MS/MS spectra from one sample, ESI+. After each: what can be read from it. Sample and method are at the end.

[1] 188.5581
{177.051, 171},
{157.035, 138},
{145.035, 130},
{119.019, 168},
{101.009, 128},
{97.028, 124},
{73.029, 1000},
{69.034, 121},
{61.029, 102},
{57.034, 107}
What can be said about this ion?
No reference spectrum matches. Formula: undetermined. Eluted at 77 s.

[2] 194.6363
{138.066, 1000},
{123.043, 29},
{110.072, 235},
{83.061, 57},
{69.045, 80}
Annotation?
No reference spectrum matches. Formula: undetermined. Eluted at 419 s.

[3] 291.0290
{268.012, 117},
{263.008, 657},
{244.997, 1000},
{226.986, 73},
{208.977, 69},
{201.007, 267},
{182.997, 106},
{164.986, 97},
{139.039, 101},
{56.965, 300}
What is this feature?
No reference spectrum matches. Formula: undetermined. By mass alone: 139.039 C7H7O3+. Eluted at 530 s.

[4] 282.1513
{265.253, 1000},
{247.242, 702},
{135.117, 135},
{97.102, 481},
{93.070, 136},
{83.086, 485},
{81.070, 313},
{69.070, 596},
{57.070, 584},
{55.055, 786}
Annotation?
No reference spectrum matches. Formula: undetermined. By mass alone: 135.117 C10H15+, 97.102 C7H13+, 93.070 C7H9+, 83.086 C6H11+, 81.070 C6H9+, 69.070 C5H9+, 57.070 C4H9+, 55.055 C4H7+. Eluted at 1202 s.

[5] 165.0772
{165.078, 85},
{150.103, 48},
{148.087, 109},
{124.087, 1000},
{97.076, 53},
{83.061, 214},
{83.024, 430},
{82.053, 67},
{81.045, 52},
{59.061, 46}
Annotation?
Fragments: 97.076 C5H9N2+, 83.061 C4H7N2+, 83.024 C3H3N2O+, 81.045 C4H5N2+. Ion formula probably C7H9N4O+. Much of the strong signal is not assigned to this ion. Eluted at 1324 s.

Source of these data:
Sample origin: Camellia sinensis
Acquired on: Thermo Q-Exactive Focus
Treatment: Liubao tea
Factory: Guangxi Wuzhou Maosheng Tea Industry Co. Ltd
Time: 4 years storage
Material: dark tea leaves
Data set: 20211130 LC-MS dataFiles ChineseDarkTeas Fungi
